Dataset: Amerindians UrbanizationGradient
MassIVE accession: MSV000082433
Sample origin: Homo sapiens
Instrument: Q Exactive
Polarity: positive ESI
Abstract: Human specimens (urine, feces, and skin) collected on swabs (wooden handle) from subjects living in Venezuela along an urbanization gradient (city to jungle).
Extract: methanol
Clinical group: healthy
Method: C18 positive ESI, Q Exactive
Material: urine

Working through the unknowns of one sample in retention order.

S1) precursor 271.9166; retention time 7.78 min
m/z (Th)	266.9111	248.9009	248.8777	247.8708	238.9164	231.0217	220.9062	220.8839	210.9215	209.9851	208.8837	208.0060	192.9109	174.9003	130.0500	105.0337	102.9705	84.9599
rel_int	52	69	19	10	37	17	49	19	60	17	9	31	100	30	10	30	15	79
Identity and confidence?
Likely inorganic or metal-containing ion. Confidence 0.80.

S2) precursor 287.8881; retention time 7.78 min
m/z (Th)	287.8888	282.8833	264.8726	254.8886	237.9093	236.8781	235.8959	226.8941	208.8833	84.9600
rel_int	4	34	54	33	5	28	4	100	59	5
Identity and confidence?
Likely inorganic or metal-containing ion. Confidence 0.80.

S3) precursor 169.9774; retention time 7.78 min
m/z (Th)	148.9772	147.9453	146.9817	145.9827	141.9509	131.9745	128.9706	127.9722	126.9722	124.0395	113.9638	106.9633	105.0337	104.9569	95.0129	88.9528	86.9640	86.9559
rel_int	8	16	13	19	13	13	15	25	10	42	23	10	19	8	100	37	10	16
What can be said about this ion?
Likely inorganic or metal-containing ion. Confidence 0.80.

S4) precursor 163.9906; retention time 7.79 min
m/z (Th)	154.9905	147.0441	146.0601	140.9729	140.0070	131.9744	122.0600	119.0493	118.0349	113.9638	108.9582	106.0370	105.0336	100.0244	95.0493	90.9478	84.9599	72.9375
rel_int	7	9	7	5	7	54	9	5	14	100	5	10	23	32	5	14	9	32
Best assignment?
Likely inorganic or metal-containing ion. Confidence 0.80.

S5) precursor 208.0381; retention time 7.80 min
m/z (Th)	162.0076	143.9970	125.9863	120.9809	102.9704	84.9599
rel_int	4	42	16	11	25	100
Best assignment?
Reads as calcium adduct ion (CaC7H10N3O2+). Confidence 0.80.

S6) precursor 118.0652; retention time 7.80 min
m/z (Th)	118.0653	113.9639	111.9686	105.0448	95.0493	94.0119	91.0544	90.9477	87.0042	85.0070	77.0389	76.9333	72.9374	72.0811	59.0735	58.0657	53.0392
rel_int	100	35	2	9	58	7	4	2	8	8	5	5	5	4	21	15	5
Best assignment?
Ion formula probably C8H8N+.

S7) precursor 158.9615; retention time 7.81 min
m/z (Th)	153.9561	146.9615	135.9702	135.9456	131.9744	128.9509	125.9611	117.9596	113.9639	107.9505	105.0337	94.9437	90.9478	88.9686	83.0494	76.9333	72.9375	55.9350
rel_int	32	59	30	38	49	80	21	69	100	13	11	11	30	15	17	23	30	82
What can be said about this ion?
Likely inorganic or metal-containing ion. Confidence 0.80.

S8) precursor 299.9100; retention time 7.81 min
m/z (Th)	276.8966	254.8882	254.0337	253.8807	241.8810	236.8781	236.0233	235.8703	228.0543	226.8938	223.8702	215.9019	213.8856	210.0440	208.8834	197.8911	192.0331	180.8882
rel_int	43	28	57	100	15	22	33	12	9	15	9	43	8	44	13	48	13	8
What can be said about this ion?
Likely inorganic or metal-containing ion. This scan alone may not settle the call. Confidence 0.72.
